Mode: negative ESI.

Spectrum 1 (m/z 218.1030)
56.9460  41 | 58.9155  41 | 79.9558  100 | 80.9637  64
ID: Tentative composition C9H16NO5-. A better scan would help confirm this. Much of the strong signal is not assigned to this ion. Retention time: 2.6 min. Energy setting: 60.

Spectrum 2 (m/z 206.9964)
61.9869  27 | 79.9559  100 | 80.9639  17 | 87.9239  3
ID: Tentative composition C6H7O6S-. Retention time: 2.6 min. Energy setting: 60.

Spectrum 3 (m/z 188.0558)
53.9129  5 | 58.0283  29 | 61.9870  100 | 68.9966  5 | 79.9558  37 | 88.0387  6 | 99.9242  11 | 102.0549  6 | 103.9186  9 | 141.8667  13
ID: Tentative composition C7H10NO5-. A better scan would help confirm this. The spectrum may be mixed. Retention time: 2.7 min. Energy setting: 60.

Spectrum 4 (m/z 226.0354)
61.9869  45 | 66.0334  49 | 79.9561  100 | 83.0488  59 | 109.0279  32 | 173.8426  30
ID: Reads as inorganic or metal-containing ion. A better scan would help confirm this. Confidence 0.78. Retention time: 2.8 min. Energy setting: 60.

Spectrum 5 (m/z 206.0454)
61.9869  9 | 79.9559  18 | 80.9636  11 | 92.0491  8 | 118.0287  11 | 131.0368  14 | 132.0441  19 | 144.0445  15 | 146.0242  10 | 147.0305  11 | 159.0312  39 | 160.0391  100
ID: Tentative composition C10H8NO4-. Retention time: 3.0 min. Energy setting: 60.

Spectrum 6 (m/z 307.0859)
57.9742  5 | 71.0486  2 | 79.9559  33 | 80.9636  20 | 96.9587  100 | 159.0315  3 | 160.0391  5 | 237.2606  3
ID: Composition C12H19O7S-; not identified further. A better scan would help confirm this. Retention time: 3.0 min. Energy setting: 60.

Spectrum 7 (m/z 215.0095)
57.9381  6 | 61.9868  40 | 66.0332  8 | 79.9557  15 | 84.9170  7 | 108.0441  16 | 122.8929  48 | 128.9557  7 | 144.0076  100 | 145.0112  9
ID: Reads as inorganic or metal-containing ion. Confidence 0.80. The spectrum may be mixed. Retention time: 3.0 min. Energy setting: 60.

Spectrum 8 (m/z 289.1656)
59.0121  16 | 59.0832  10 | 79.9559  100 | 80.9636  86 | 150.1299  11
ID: Tentative composition C14H25O6-. A better scan would help confirm this. Much of the strong signal is not assigned to this ion. Retention time: 3.1 min. Energy setting: 60.

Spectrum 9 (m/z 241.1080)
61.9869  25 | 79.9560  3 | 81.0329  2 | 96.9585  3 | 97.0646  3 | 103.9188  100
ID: Reads as inorganic or metal-containing ion. Confidence 0.80. Retention time: 3.1 min. Energy setting: 60.

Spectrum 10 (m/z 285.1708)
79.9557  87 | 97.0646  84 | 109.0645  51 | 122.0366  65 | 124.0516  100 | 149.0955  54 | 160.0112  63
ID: Tentative composition C15H25O5-. Retention time: 3.4 min. Energy setting: 60.

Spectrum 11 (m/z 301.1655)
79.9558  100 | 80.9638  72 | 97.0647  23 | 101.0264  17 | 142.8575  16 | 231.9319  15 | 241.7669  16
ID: Composition C15H25O6-; not identified further. A better scan would help confirm this. Much of the strong signal is not assigned to this ion. Retention time: 3.6 min. Energy setting: 60.

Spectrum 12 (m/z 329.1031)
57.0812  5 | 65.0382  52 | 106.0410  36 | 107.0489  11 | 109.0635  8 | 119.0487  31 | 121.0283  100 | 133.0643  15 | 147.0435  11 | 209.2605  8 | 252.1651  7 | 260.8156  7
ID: Tentative composition C18H17O6-. Retention time: 3.6 min. Energy setting: 60.

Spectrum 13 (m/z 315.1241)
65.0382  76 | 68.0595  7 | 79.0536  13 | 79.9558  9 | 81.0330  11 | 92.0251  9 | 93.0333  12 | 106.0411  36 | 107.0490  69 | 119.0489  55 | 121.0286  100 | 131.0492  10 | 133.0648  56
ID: Composition C18H19O5-; not identified further. Retention time: 3.7 min. Energy setting: 60.

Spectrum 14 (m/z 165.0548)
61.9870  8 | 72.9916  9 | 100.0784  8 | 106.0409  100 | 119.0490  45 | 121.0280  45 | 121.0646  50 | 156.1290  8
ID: Mass differences fit CO2 to 121.0646, CH2O2 to 119.0490. Retention time: 3.7 min. Energy setting: 60.

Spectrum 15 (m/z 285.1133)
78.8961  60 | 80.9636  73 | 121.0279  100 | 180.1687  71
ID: Tentative composition C17H17O4-. Much of the strong signal is not assigned to this ion. The spectrum may be mixed. Retention time: 3.7 min. Energy setting: 60.

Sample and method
Instrument: Thermo Q Exactive Orbitrap
Run details: run type: pooled QC; chromatography: Reversed phase; ACQUITY UPLC HSS T3 (100 x 2.1mm, 1.8um); material: Feces; duration: 2 weeks
Title: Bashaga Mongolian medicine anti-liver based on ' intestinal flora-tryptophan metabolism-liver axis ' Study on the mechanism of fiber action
